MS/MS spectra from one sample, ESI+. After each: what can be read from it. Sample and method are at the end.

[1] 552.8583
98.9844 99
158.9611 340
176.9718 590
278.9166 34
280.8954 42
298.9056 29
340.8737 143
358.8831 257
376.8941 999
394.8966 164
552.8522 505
Likely inorganic or metal-containing ion. Estimated probability 0.80. tR 1070 s. CE 40.

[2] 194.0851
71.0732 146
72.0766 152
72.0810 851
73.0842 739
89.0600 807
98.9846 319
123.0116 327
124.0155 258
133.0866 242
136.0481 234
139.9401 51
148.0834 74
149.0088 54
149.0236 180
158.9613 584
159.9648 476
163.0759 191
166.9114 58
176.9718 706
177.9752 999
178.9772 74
The ion is C7H16NO3S+. This ion alone may not settle the call. Some main peaks are unassigned, so the spectrum may be mixed. The spectrum may be mixed. tR 1071 s. CE 40.

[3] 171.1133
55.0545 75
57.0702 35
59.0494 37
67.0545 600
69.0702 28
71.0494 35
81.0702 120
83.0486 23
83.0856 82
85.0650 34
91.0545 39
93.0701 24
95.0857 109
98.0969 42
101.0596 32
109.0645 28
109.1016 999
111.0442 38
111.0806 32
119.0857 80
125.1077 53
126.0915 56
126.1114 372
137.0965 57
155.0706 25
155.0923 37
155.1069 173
Fragment formulas: 95.0857 C7H11+, 81.0702 C6H9+, 67.0545 C5H7+. The ion is C8H15N2O2+. tR 1071 s. CE 40.

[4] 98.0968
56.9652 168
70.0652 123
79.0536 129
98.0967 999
Losses from the precursor: C2H4 to 70.0652. Best ion formula, uncertain: C6H12N+. tR 1071 s. CE 40.

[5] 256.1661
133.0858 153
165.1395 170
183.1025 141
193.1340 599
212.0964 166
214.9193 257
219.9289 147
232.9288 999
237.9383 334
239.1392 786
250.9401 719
Losses from the precursor: NH3 to 239.1392. Fragments with one fitting formula: 165.1395 C10H17N2+, 133.0858 C6H13O3+. Commonly read as 133.0858 (polyethylene glycol unit), though other structures fit. No confident formula. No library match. tR 1072 s. CE 40.

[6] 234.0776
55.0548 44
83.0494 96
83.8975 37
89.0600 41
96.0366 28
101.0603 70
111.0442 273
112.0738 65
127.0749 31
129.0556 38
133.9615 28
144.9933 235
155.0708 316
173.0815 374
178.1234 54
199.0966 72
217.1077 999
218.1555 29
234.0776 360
Fragments: 144.9933 C3H6NaO3S+, 111.0442 C6H7O2+. Best ion formula, uncertain: C7H17NNaO4S+. The spectrum may be mixed. tR 1072 s. CE 40.

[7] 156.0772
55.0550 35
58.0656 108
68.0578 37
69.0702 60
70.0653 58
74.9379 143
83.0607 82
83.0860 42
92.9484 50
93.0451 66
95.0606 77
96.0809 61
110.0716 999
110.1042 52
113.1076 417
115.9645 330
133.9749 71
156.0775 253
Losses from the precursor: CH2O2 to 110.0716. [M+H]+ of C6H9N3O2; best candidate, uncertain: histidine, NC(Cc1c[nH]cn1)C(=O)O. The call may need more than this one scan. Estimated probability 0.60. The spectrum may be mixed. tR 1072 s. CE 40.
Chance of each structure for C6H9N3O2 [M+H]+: histidine, NC(Cc1c[nH]cn1)C(=O)O: 0.60; none of these: 0.40

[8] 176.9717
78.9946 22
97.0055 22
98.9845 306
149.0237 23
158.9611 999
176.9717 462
Losses from the precursor: H2O to 158.9611. [M+H]+ of CH6O6P2; a weak lead is Medronic acid, O=P(O)(O)CP(=O)(O)O or something close to it. Class: Organic phosphonic acids and derivatives. Estimated probability 0.53. tR 1072 s. CE 40.
Chance of each structure for CH6O6P2 [M+H]+: Medronic acid, O=P(O)(O)CP(=O)(O)O: 0.47; none of these: 0.53

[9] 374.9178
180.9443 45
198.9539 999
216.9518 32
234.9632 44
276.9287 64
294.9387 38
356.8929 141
Likely inorganic or metal-containing ion. Estimated probability 0.80. tR 1072 s. CE 40.

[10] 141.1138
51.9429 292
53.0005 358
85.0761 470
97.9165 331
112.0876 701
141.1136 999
[M+H]+ of C6H12N4; a weak lead is Methenamine, C1N2CN3CN1CN(C2)C3 or something close to it. Estimated probability 0.58. The spectrum may be mixed. tR 1073 s. CE 40.
Chance of each structure for C6H12N4 [M+H]+: Methenamine, C1N2CN3CN1CN(C2)C3: 0.48; 1,3,5,7-tetrazatricyclo[5.1.1.13,5]decane, C1N2CN1CN1CN(C1)C2: 0.27; none of these: 0.25

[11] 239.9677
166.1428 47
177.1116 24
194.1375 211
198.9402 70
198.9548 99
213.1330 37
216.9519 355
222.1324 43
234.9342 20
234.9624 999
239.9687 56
Likely inorganic or metal-containing ion. Estimated probability 0.80. The spectrum may be mixed. tR 1073 s. CE 40.

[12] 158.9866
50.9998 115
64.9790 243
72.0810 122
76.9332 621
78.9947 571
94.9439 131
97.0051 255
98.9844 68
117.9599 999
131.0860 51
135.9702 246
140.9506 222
Likely inorganic or metal-containing ion. Estimated probability 0.80. The spectrum may be mixed. tR 1073 s. CE 40.

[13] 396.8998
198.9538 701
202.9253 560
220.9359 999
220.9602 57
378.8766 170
Likely inorganic or metal-containing ion. Estimated probability 0.80. tR 1073 s. CE 40.

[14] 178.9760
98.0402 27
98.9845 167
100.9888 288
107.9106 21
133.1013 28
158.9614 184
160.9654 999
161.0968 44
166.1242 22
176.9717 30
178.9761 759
Likely inorganic or metal-containing ion. Estimated probability 0.80. tR 1073 s. CE 40.

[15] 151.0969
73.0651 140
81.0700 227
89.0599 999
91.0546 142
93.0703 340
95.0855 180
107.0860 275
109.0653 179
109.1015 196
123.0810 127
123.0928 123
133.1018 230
[M+H]+ of C6H14O4; a weak lead is Triethylene glycol, OCCOCCOCCO or something close to it. tR 1073 s. CE 40.

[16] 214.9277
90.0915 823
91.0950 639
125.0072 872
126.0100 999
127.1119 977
The ion is CH6KO6P2+. This ion alone may not settle the call. tR 1074 s. CE 40.

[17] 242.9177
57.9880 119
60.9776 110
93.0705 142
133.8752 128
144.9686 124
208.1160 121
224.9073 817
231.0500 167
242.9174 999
Likely inorganic or metal-containing ion. Estimated probability 0.65. tR 1074 s. CE 40.

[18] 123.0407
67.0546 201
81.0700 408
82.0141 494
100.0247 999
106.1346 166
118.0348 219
Likely magnesium adduct ion: MgC4H7N2O+. Estimated probability 0.75. tR 1074 s. CE 40.

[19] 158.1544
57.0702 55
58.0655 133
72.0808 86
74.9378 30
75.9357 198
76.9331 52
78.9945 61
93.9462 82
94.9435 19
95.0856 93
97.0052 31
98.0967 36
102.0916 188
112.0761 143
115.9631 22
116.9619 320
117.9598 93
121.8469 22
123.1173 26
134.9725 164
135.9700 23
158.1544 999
Losses from the precursor: C4H8 to 102.0916. Main product ions: 102.0916 C5H12NO+, 98.0967 C6H12N+, 95.0856 C7H11+, 72.0808 C4H10N+, 58.0655 C3H8N+, 57.0702 C4H9+. Best ion formula, uncertain: C9H20NO+. tR 1074 s. CE 40.

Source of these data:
Mass spectrometer: Thermo Q Exactive HF-X Orbitrap
Method: positive ion data-dependent MS/MS
Run type: pooled QC
This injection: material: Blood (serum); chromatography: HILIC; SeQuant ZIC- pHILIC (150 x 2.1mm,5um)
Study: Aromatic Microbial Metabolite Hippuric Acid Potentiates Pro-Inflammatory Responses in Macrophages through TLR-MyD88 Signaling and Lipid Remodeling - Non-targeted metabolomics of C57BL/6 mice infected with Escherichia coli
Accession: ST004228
